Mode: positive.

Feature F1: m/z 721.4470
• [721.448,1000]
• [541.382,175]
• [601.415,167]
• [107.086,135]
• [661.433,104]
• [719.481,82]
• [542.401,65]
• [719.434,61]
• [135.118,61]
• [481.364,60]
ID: Precursor loses C6H12O6 to 541.382. Small ions: 107.086 C8H11+. Observed at 5.2 min.

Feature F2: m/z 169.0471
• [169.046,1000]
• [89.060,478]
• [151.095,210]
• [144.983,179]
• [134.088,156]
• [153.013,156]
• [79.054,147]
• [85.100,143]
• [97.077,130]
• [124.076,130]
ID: Small ions: 89.060 C4H9O2+, 79.054 C6H7+. Possible markers: 89.060 (polyethylene glycol unit). Observed at 3.6 min.

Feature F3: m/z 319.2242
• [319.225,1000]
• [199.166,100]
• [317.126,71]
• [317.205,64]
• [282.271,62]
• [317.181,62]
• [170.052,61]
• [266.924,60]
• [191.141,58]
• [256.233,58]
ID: Ion formula C18H32NaO3+; adduct and structure open. This ion alone may not settle the call. Observed at 3.3 min.

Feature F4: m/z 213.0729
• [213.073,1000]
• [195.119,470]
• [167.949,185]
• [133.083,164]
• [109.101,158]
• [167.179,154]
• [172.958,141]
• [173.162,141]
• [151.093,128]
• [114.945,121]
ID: Not annotated. Observed at 4.6 min.

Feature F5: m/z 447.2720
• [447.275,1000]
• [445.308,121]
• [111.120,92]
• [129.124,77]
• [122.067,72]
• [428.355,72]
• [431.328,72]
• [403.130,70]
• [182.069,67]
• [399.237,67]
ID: No confident match or formula. Observed at 4.7 min.

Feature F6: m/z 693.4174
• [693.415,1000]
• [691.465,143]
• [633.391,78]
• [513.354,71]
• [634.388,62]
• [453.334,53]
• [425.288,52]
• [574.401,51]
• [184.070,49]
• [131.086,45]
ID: Precursor loses C6H12O6 to 513.354. Small ions: 131.086 C10H11+. Observed at 4.8 min.

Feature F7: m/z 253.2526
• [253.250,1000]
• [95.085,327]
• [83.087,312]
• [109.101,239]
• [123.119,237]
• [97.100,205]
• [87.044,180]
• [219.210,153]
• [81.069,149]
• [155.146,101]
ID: Small ions: 109.101 C8H13+, 95.085 C7H11+. Observed at 4.4 min.

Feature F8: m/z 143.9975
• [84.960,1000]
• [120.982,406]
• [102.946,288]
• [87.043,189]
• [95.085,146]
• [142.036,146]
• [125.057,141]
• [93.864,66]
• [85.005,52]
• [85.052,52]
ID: No annotation. Observed at 1.3 min.

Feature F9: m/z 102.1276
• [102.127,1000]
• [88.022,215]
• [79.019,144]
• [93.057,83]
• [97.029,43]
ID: Ion formula C6H16N+; adduct and structure open. Observed at 4.8 min.

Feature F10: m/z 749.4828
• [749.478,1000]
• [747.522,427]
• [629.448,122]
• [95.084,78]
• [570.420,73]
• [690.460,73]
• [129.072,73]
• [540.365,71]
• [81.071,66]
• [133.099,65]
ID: No annotation. Observed at 5.9 min.

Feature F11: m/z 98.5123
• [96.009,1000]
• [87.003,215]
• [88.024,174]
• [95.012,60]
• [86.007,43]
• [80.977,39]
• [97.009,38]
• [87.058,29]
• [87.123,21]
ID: No annotation. Observed at 3.7 min.

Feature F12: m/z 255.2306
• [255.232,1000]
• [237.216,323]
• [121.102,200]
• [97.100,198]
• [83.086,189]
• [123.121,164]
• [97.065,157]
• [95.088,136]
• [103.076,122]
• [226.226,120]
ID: Ion formula probably C16H31O2+. A better scan would help confirm this. Observed at 5.0 min.

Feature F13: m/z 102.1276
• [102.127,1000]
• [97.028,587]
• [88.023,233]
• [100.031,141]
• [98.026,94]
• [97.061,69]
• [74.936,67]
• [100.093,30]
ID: Ion formula probably C6H16N+. Observed at 2.0 min.

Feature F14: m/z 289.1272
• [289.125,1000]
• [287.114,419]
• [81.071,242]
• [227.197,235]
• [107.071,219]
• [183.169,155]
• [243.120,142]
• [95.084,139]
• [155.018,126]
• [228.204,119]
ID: Small ions: 107.071 C4H11O3+. Observed at 6.1 min.

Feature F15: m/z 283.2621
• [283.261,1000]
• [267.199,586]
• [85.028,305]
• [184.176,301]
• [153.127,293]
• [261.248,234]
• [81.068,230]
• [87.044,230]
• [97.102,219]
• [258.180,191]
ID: Ion formula probably C18H35O2+. A better scan would help confirm this. Some main peaks are unassigned, so the spectrum may be mixed. Observed at 3.9 min.

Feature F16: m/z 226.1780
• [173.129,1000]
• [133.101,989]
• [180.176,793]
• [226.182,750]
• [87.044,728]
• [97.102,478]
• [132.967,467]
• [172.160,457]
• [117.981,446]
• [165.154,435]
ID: No annotation. Observed at 2.7 min.

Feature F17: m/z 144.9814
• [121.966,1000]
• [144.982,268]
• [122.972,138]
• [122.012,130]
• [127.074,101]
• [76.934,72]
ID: Ion formula probably C2H7ClO3P+. Some main peaks are unassigned, so the spectrum may be mixed. Observed at 4.1 min.

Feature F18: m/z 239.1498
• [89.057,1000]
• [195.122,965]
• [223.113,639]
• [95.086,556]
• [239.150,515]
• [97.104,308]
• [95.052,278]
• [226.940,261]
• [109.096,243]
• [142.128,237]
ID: No confident match or formula. Observed at 3.5 min.

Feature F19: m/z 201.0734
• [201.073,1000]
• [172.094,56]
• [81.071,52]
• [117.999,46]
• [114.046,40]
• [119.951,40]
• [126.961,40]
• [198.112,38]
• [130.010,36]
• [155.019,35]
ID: Unassigned. Observed at 2.9 min.

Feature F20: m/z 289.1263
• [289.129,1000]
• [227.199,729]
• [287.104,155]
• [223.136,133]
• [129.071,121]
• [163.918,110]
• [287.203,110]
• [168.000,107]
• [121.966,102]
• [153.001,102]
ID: Small ions: 129.071 C10H9+. Observed at 5.1 min.

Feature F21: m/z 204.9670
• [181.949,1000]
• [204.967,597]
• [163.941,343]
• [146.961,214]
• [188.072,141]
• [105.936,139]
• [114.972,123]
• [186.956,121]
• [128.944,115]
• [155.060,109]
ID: Reads as inorganic or metal-containing ion. A better scan would help confirm this. (p = 0.74). Observed at 0.5 min.

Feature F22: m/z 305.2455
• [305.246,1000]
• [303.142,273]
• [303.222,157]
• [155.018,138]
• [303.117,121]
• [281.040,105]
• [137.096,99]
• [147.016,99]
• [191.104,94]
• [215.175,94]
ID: Unassigned. Observed at 4.2 min.

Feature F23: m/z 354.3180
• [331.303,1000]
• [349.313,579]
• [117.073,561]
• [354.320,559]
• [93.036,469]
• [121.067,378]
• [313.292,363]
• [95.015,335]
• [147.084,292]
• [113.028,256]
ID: Unknown. Observed at 4.9 min.

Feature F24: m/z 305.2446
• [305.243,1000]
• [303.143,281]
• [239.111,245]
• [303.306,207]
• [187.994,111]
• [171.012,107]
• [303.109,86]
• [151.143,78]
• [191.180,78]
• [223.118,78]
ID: Ion formula probably C18H34NaO2+. This ion alone may not settle the call. Observed at 4.7 min.

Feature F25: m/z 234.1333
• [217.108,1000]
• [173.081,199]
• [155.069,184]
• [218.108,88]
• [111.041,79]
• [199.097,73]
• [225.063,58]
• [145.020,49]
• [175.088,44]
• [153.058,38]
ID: Ion formula C10H20NO5+; adduct and structure open. A better scan would help confirm this. (p = 0.95). Observed at 0.5 min.
Annotated peaks: 155.069 C8H11O3+ loss of C2H9NO2 | 173.081 C8H13O4+ loss of C2H7NO | 199.097 C10H15O4+ loss of H2O + NH3 | 217.108 C10H17O5+ loss of NH3

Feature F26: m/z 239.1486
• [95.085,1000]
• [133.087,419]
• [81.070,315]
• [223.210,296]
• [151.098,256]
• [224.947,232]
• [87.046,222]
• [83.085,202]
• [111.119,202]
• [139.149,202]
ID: Ion formula probably C10H23O6+. Observed at 5.2 min.

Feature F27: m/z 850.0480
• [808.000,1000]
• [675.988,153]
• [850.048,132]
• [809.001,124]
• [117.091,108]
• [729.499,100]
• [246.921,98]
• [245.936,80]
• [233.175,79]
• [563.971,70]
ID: Precursor loses C3H6 to 808.000. Small ions: 117.091 C6H13O2+. Observed at 6.0 min.

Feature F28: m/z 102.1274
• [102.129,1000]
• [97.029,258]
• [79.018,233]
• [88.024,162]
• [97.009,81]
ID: Ion formula probably C6H16N+. This spectrum alone may not be enough to confirm it. Observed at 3.5 min.

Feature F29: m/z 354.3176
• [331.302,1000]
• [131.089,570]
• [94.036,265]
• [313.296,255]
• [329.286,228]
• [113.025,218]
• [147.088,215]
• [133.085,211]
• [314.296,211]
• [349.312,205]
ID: Not annotated. Observed at 4.4 min.

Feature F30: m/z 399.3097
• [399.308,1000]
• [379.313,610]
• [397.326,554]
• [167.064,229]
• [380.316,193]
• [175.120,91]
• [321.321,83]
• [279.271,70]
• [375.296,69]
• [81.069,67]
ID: Small ions: 81.069 C6H9+. Observed at 5.1 min.

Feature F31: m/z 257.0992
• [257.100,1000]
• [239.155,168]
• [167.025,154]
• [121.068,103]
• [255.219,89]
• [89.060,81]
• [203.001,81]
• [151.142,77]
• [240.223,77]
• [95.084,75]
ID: Small ions: 89.060 C4H9O2+. Possible markers: 89.060 (polyethylene glycol unit). Observed at 2.9 min.

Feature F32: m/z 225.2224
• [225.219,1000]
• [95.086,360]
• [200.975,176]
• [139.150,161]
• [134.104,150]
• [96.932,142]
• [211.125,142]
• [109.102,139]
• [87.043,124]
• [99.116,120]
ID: Small ions: 109.102 C8H13+, 99.116 C7H15+, 95.086 C7H11+. Observed at 4.9 min.

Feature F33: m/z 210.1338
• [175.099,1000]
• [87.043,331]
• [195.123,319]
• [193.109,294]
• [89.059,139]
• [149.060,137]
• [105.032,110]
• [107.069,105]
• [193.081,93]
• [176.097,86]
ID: Ion formula probably C8H20NO5+. A better scan would help confirm this. Observed at 0.7 min.

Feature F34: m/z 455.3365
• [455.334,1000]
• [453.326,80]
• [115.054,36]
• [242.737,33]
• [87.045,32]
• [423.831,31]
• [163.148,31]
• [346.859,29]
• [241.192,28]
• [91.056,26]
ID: Small ions: 163.148 C12H19+, 115.054 C9H7+, 87.045 C4H7O2+. Observed at 5.7 min.

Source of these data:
MS platform: maXis
Sample metadata: run type: blank; method: RP C18 LC-MS/MS positive, maXis qTOF
Title: AMG 500 antibiotics 09222016
Repository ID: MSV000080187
